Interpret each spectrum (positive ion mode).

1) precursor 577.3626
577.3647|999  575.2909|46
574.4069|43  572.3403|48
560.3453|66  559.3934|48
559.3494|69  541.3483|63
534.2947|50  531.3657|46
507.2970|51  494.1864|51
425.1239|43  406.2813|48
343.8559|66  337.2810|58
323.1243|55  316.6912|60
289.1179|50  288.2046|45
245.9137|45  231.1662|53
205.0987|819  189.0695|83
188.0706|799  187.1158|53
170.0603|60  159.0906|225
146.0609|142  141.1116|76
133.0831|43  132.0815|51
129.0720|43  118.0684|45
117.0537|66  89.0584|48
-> C35H49N2O5+; most likely C35H48N2O5 as [M+H]+. No structure assigned. Confidence 0.87. Retention 320 s.
Annotated peaks: m/z 117.0537 C5H9O3+ | m/z 159.0906 C10H11N2+ | m/z 170.0603 C11H8NO+ | m/z 188.0706 C11H10NO2+ | m/z 189.0695 C15H9+ | m/z 289.1179 C15H17N2O4+ | m/z 507.2970 C34H39N2O2+ (CH10O3 lost) | m/z 559.3494 C35H47N2O4+ (H2O lost) | m/z 577.3647 C35H49N2O5+ (precursor)
Ranked candidates for C35H48N2O5 [M+H]+: 10% CC(CCC(=O)NC(Cc1c[nH]c2ccccc12)C(=O)O)C1CCC2C3C(=O)CC4CC(O)CCC4(C)C3CCC12C | 90% not listed

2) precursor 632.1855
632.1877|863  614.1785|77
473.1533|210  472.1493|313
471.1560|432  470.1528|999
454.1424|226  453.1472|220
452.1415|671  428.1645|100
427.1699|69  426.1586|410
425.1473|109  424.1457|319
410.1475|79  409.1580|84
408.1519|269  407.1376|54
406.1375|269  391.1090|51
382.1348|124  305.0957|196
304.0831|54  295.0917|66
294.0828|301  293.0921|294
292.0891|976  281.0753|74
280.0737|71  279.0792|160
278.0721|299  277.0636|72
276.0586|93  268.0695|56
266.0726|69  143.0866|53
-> Ranked ion formulas (unconfirmed): C30H31N3NaO11+ (score 0.09, explains 100%). Retention 306 s.

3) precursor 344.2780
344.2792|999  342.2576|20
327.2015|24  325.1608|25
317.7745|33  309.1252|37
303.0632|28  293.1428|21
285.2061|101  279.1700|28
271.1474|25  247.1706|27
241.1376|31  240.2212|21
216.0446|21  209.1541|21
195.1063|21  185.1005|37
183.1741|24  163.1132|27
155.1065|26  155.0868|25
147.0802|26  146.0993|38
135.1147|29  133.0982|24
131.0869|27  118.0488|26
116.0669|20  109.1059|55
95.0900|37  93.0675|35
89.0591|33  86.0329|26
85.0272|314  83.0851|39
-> By mass alone: 155.1065 C9H15O2+, 89.0591 C4H9O2+, 83.0851 C6H11+. Retention 337 s.

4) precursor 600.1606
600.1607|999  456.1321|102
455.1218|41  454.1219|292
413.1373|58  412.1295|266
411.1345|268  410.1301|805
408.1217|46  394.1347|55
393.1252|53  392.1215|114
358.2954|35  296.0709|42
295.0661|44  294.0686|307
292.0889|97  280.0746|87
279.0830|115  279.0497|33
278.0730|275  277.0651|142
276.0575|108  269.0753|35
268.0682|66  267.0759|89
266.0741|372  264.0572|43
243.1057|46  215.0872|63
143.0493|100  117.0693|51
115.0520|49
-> Ranked ion formulas (unconfirmed): C31H26N3O10+ (score 0.14, explains 96%). By mass alone: 117.0693 C9H9+. Retention 330 s.

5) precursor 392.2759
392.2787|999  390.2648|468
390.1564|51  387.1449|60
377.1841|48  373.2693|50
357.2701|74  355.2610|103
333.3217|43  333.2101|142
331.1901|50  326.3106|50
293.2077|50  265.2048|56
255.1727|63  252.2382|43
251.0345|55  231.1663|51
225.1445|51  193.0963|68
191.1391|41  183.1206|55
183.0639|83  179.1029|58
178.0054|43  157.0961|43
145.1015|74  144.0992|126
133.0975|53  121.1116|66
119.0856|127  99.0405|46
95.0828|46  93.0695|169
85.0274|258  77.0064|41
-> By mass alone: 119.0856 C9H11+, 93.0695 C7H9+. Retention 336 s.

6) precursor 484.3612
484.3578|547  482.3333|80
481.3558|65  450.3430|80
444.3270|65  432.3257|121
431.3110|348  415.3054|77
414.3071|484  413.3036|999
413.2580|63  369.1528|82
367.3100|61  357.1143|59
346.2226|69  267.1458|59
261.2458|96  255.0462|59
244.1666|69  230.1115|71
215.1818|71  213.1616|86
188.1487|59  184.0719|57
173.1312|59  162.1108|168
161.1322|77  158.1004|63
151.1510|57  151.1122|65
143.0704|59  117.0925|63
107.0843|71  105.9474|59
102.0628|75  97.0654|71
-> By mass alone: 173.1312 C13H17+, 161.1322 C12H17+. Retention 304 s.

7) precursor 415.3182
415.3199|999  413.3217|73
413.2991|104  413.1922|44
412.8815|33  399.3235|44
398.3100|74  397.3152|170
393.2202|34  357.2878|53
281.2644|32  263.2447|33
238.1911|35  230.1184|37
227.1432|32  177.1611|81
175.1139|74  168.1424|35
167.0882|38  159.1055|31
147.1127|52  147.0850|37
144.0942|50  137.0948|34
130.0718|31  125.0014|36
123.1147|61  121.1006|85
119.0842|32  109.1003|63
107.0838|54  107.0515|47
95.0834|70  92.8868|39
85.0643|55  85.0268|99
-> By mass alone: 147.1127 C6H15N2O2+, 121.1006 C9H13+, 109.1003 C8H13+, 85.0643 C5H9O+. Retention 363 s.

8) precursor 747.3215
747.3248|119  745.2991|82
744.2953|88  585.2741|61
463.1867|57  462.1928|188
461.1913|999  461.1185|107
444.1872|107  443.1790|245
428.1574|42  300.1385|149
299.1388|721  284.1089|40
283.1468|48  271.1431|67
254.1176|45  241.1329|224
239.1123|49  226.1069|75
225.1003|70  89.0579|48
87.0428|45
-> [M+H]+ of C39H46N4O11; a weak lead is C=CC1=C(C)C(=Cc2[nH]c(Cc3[nH]c(C=C4NC(=O)C(C)=C4C=C)c(C)c3CCC(=O)OCC3OC(O)C(O)C(O)C3O)c(CCC(=O)O)c2C)NC1=O or something close to it. Confidence 0.52. Retention 302 s.
Annotated peaks: m/z 87.0428 C4H7O2+ | m/z 226.1069 C11H16NO4+ | m/z 241.1329 C15H17N2O+ | m/z 254.1176 C16H16NO2+ | m/z 271.1431 C16H19N2O2+ | m/z 283.1468 C22H19+ | m/z 299.1388 C17H19N2O3+ | m/z 300.1385 C9H22N3O8+ | m/z 428.1574 C25H22N3O4+ | m/z 443.1790 C23H27N2O7+ | m/z 444.1872 C23H28N2O7+• | m/z 461.1185 C21H21N2O10+ | m/z 461.1913 C23H29N2O8+ | m/z 747.3248 C39H47N4O11+ (precursor)
Ranked candidates for C39H46N4O11 [M+H]+: 8% C=CC1=C(C)C(=Cc2[nH]c(Cc3[nH]c(C=C4NC(=O)C(C)=C4C=C)c(C)c3CCC(=O)OCC3OC(O)C(O)C(O)C3O)c(CCC(=O)O)c2C)NC1=O | 8% C=CC1=C(C)C(=Cc2[nH]c(Cc3[nH]c(C=C4NC(=O)C(C)=C4C=C)c(C)c3CCC(=O)O)c(CCC(=O)OC3OC(CO)C(O)C(O)C3O)c2C)NC1=O | 3% C=CC1=C(C)C(=Cc2[nH]c(Cc3[nH]c(C=C4NC(=O)C(C)=C4C=C)c(C)c3CCC(=O)O)c(CCC(=O)OC3C(O)OC(CO)C(O)C3O)c2C)NC1=O (in silico) | 81% not listed

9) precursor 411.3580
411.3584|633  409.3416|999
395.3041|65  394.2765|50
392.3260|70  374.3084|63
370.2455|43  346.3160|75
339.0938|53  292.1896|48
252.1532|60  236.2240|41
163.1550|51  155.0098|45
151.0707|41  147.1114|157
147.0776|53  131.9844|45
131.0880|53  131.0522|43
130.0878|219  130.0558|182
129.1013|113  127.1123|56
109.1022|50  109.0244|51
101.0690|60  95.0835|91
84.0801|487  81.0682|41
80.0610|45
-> C24H47N2O3+; most likely C24H46N2O3 as [M+H]+. No structure assigned. Retention 367 s.

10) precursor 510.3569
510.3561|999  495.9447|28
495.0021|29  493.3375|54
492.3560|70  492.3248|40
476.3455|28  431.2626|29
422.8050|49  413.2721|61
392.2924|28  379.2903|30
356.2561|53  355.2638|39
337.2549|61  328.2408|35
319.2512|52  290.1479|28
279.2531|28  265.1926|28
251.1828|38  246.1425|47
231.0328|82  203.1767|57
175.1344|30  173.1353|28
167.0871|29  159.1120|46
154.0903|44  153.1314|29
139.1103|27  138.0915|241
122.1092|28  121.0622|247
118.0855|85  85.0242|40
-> Composition C32H48NO4+; not identified further. A better scan would help confirm this. Retention 313 s.

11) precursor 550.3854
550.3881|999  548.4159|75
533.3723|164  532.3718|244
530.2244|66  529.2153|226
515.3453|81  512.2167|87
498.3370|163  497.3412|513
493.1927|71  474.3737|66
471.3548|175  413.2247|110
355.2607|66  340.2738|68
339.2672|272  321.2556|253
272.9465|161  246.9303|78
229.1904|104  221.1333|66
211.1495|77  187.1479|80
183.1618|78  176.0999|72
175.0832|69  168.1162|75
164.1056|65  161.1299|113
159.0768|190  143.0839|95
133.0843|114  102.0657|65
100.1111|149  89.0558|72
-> Mass differences fit H2O to 532.3718, H2O + NH3 to 515.3453. By mass alone: 102.0657 C3H8N3O+. Retention 281 s.

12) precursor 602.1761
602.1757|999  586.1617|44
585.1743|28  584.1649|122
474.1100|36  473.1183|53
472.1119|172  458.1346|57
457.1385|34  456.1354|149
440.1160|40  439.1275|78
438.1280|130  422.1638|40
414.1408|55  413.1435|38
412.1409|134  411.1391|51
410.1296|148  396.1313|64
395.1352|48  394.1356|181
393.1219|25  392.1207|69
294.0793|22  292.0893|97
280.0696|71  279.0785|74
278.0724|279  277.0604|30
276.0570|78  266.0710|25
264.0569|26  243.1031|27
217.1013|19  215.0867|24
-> Ranked ion formulas (unconfirmed): C31H28N3O10+ (score 0.15, explains 94%). Mass differences fit H2O to 584.1649. Retention 345 s.

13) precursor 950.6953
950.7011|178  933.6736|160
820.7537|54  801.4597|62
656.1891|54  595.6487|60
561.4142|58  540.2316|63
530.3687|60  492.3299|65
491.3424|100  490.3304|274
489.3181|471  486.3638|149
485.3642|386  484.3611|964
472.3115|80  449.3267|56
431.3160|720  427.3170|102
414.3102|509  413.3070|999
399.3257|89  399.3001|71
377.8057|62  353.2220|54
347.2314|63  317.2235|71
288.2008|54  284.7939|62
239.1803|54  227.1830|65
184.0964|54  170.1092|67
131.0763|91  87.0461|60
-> Tentative composition C54H96NO12+. Another ion of the same compound would help confirm this. Confidence 0.89. Retention 304 s.
Annotated peaks: m/z 184.0964 C9H14NO3+ | m/z 399.3257 C27H43O2+ | m/z 413.3070 C30H39N+• | m/z 414.3102 C27H42O3+• | m/z 431.3160 C30H41NO+• | m/z 472.3115 C21H46NO10+ | m/z 484.3611 C27H50NO6+ | m/z 489.3181 C29H45O6+ | m/z 490.3304 C32H44NO3+ | m/z 492.3299 C28H46NO6+ | m/z 530.3687 C28H52NO8+ | m/z 561.4142 C34H57O6+

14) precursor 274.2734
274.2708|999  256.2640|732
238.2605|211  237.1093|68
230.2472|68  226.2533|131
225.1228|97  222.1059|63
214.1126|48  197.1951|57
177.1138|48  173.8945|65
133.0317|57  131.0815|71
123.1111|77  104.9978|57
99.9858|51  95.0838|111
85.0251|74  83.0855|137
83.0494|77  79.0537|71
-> Not annotated. Retention 349 s.

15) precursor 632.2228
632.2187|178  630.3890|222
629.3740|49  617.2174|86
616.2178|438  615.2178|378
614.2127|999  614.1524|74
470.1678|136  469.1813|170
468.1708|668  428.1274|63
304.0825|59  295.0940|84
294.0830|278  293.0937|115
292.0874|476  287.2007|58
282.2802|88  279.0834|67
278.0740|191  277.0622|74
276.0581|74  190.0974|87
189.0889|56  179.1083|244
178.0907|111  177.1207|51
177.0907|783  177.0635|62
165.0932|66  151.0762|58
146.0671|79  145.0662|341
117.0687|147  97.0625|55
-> Mass differences fit C6H10O5 to 470.1678. Retention 356 s.

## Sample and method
Organism: Homo sapiens
Mass spectrometer: maXis impact HD
Method: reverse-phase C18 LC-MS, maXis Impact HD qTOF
Material: stool (fecal swab)
Extract: 90% ethanol-water
Dataset: American Gut Phase 1 - Metabolomics
